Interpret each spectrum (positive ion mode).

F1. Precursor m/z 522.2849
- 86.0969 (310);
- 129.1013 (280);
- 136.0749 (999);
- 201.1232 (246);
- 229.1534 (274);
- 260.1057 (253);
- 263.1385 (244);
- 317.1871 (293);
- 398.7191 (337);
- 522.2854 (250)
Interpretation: Small ions: 86.0969 C5H12N+. Retention time: 205 s.

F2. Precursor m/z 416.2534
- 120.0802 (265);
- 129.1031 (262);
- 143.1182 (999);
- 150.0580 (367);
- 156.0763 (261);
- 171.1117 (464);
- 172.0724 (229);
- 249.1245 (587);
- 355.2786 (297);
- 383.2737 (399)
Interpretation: Small ions: 156.0763 C6H10N3O2+, 143.1182 C7H15N2O+, 120.0802 C8H10N+. Retention time: 205 s.

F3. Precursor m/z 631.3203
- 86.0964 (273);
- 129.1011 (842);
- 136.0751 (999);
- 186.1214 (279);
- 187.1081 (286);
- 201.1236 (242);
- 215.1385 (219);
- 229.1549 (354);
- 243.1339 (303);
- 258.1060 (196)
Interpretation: Small ions: 86.0964 C5H12N+. Retention time: 205 s.

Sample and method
Organism or sample type: Homo sapiens
Mass spectrometer: maXis
Run details: material: sputum; clinical group: cystic fibrosis; extract: ethyl acetate and methanol; method: Bruker maXis Impact II, C18 reversed-phase LC-MS/MS
Project: Longitudinal CF Sputum Samples
